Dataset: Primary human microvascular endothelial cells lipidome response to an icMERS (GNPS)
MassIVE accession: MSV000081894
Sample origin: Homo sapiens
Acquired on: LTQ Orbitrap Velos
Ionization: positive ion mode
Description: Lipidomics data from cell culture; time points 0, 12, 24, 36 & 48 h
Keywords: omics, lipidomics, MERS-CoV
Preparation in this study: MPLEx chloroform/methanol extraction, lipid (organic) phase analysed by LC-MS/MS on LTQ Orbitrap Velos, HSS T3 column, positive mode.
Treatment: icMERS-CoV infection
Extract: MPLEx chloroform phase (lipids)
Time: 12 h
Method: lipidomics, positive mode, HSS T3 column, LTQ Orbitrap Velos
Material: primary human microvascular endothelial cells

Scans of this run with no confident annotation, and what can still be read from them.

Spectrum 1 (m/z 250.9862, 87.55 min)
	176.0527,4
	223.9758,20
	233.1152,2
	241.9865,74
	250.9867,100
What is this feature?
Likely inorganic or metal-containing ion. This scan alone may not settle the call. Estimated probability 0.78.

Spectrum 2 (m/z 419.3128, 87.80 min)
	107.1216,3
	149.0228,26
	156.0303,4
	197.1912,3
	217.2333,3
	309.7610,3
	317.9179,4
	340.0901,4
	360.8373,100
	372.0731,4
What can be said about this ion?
Tentative composition C26H43O4+. This scan alone may not settle the call. Much of the strong signal is not assigned to this ion.

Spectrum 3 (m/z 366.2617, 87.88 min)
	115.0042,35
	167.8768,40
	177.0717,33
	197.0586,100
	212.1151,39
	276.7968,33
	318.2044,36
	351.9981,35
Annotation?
Tentative composition C21H36NO4+. This scan alone may not settle the call.

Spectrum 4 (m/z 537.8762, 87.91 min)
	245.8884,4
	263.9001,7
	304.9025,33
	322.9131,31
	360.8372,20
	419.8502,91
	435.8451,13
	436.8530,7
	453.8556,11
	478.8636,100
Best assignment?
Likely inorganic or metal-containing ion. Estimated probability 0.80.

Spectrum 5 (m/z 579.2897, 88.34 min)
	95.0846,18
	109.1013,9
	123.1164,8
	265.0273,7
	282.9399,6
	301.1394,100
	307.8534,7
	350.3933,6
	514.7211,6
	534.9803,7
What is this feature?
Tentative composition C32H44NaO8+. This scan alone may not settle the call. Estimated probability 0.77.
Assigned peaks: m/z 301.1394 C16H22NaO4+ | m/z 123.1164 C9H15+ | m/z 109.1013 C8H13+ | m/z 95.0846 C7H11+

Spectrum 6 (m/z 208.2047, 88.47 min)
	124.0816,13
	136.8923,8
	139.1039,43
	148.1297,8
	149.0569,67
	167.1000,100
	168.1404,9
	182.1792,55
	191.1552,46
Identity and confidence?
Tentative composition C14H26N+. Much of the strong signal is not assigned to this ion.

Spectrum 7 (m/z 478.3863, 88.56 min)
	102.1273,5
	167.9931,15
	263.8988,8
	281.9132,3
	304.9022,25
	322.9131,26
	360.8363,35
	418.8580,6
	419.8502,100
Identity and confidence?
Tentative composition C29H52NO4+. This scan alone may not settle the call. Much of the strong signal is not assigned to this ion.

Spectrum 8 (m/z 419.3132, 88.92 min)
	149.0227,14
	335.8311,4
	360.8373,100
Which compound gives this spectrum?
C26H43O4+; most likely C26H42O4 as [M+H]+. No structure assigned. Much of the strong signal is not assigned to this ion.

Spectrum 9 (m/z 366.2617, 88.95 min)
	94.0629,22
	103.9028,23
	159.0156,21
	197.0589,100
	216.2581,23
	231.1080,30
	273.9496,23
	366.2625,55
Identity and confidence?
Tentative composition C21H36NO4+.

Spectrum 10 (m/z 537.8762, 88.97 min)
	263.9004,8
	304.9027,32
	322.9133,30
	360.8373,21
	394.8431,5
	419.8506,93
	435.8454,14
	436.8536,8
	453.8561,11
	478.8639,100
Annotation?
Likely inorganic or metal-containing ion. Estimated probability 0.80.

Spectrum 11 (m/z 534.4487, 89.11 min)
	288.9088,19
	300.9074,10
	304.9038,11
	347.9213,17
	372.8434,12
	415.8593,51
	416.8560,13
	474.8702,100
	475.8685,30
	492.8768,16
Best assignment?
Tentative composition C33H60NO4+. This scan alone may not settle the call.

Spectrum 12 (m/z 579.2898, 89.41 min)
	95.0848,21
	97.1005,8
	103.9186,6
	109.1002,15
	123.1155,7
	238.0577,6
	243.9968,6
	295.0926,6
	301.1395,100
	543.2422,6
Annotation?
Tentative composition C32H44NaO8+. Estimated probability 0.59.
Assigned peaks: m/z 301.1395 C16H22NaO4+ | m/z 295.0926 C16H16NaO4+ | m/z 123.1155 C9H15+ | m/z 109.1002 C8H13+ | m/z 97.1005 C7H13+ | m/z 95.0848 C7H11+

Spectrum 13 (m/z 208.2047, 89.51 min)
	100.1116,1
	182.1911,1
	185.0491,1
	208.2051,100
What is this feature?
Tentative composition C14H26N+.

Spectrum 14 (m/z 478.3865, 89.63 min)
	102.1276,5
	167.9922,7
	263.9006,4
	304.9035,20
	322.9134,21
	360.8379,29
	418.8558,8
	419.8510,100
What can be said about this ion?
Tentative composition C29H52NO4+. This scan alone may not settle the call. Much of the strong signal is not assigned to this ion.

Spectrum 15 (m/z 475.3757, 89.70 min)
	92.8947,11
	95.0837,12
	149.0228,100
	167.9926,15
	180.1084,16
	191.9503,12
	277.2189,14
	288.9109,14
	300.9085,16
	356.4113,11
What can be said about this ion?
Tentative composition C30H51O4+.
